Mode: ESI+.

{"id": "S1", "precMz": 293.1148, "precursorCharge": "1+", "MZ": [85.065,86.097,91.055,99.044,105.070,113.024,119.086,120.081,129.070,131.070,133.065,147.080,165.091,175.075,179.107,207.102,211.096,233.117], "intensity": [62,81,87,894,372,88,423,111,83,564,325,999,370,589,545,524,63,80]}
Ranked ion formulas (unconfirmed): C12H22O6P+ (score 0.68, explains 86%); C17H18NaO3+ (score 0.11, explains 89%). Top candidate: [M+H]+ of C12H21O6P. Under C12H22O6P+: main product ions: 207.102 C12H15O3+, 179.107 C11H15O2+, 175.075 C11H11O2+, 165.091 C10H13O2+, 147.080 C10H11O+, 133.065 C9H9O+, 131.070 C6H11O3+, 129.070 C10H9+, 119.086 C9H11+, 113.024 C5H5O3+, 105.070 C8H9+, 99.044 C5H7O2+, 91.055 C7H7+, 85.065 C5H9O+. Elutes at 454 s.

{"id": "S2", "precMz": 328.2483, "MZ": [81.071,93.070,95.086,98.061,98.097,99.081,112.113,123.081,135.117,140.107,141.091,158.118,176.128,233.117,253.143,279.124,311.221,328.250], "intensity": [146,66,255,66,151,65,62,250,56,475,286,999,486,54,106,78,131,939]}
Tentatively CC(C)CC1NC(=O)CCCCCCCC(C)OC(=O)CC1O or a related isomer (C18H33NO4, [M+H]+). (p = 0.55). Elutes at 473 s.
Fragment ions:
- 81.071 C6H9+
- 93.070 C7H9+
- 95.086 C7H11+
- 98.061 C5H8NO+
- 98.097 C6H12N+
- 99.081 C6H11O+
- 112.113 C7H14N+
- 123.081 C8H11O+
- 135.117 C10H15+
- 140.107 C8H14NO+
- 141.091 C8H13O2+
- 158.118 C8H16NO2+
- 176.128 C8H18NO3+
- 328.250 C18H34NO4+ (precursor)

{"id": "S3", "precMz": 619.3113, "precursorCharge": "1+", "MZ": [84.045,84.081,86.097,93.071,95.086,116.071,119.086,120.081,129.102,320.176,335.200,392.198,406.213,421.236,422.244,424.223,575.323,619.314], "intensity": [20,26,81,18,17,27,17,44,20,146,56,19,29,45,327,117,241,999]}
Precursor loses CO2 to 575.323. Small ions: 129.102 C6H13N2O+, 119.086 C9H11+, 116.071 C5H10NO2+, 95.086 C7H11+, 86.097 C5H12N+, 84.045 C4H6NO+. Commonly read as 86.097 (leucine or isoleucine immonium), though other structures fit. Elutes at 471 s.

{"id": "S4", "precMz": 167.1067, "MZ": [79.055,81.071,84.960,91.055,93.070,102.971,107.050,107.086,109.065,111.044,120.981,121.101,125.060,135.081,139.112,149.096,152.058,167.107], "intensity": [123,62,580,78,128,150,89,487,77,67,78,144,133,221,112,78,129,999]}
Ion C10H15O2+, likely [M+H]+ of C10H14O2; structure open. (p = 0.80). Elutes at 475 s.
Fragment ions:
- 79.055 C6H7+ (loss of C4H8O2)
- 81.071 C6H9+ (loss of C4H6O2)
- 91.055 C7H7+ (loss of C3H8O2)
- 93.070 C7H9+ (loss of C3H6O2)
- 107.050 C7H7O+ (loss of C3H8O)
- 107.086 C8H11+ (loss of C2H4O2)
- 109.065 C7H9O+ (loss of C3H6O)
- 111.044 C6H7O2+ (loss of C4H8)
- 121.101 C9H13+ (loss of CH2O2)
- 125.060 C7H9O2+ (loss of C3H6)
- 135.081 C9H11O+ (loss of CH4O)
- 139.112 C9H15O+ (loss of CO)
- 149.096 C10H13O+ (loss of H2O)
- 167.107 C10H15O2+ (precursor)

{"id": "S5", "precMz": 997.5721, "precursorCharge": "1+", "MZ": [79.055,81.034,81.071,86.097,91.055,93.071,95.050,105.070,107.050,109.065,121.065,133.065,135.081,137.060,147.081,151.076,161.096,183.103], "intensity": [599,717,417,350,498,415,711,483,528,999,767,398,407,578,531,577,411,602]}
Small ions: 151.076 C9H11O2+, 137.060 C8H9O2+, 135.081 C9H11O+, 121.065 C8H9O+, 109.065 C7H9O+, 107.050 C7H7O+, 105.070 C8H9+, 95.050 C6H7O+, 91.055 C7H7+, 86.097 C5H12N+, 81.034 C5H5O+. Commonly read as 91.055 (benzyl or tropylium), 86.097 (leucine or isoleucine immonium), though other structures fit. Elutes at 474 s.

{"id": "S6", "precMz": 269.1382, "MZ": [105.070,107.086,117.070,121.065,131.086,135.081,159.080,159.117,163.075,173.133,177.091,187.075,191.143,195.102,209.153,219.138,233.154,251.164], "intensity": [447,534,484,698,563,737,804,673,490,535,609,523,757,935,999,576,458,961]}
Ion C14H21O5+, likely [M+H]+ of C14H20O5; structure open. (p = 0.87). Elutes at 477 s.
Fragment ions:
- 105.070 C8H9+
- 107.086 C8H11+
- 117.070 C9H9+
- 121.065 C8H9O+
- 131.086 C10H11+
- 135.081 C9H11O+
- 159.080 C11H11O+
- 159.117 C12H15+
- 163.075 C10H11O2+
- 173.133 C13H17+ (loss of CH4O5)
- 177.091 C11H13O2+ (loss of C3H8O3)
- 187.075 C12H11O2+ (loss of C2H10O3)
- 191.143 C13H19O+ (loss of CH2O4)
- 195.102 C11H15O3+ (loss of C3H6O2)

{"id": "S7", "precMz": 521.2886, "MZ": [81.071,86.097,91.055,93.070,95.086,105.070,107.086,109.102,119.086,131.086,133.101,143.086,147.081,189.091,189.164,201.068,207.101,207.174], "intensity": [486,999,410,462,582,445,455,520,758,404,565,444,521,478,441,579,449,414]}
Small ions: 143.086 C11H11+, 133.101 C10H13+, 131.086 C10H11+, 119.086 C9H11+, 109.102 C8H13+, 107.086 C8H11+, 105.070 C8H9+, 95.086 C7H11+, 93.070 C7H9+, 91.055 C7H7+, 86.097 C5H12N+. Commonly read as 91.055 (benzyl or tropylium), 86.097 (leucine or isoleucine immonium), though other structures fit. Elutes at 447 s.

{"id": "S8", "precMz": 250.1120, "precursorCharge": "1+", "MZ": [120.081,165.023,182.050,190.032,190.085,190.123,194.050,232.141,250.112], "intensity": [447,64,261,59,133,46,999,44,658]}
Best ion formula, uncertain: C11H16N5S+. (p = 0.58). Elutes at 454 s.
Fragment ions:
- 165.023 C6H5N4S+ (loss of C5H11N)
- 182.050 C6H8N5S+ (loss of C5H8)
- 194.050 C7H8N5S+ (loss of C4H8)
- 250.112 C11H16N5S+ (precursor)
Possible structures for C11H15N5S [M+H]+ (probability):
- N-(3-methylbut-2-enyl)-2-methylsulfanyl-7H-purin-6-amine, CSc1nc(NCC=C(C)C)c2[nH]cnc2n1 31%
- none of these 69%

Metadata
Organism listed for the study: Lingulodinium
Mass spectrometer: Q Exactive
Setting: coastal pier, red tide bloom
Material: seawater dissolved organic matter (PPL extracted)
Method: positive mode
Data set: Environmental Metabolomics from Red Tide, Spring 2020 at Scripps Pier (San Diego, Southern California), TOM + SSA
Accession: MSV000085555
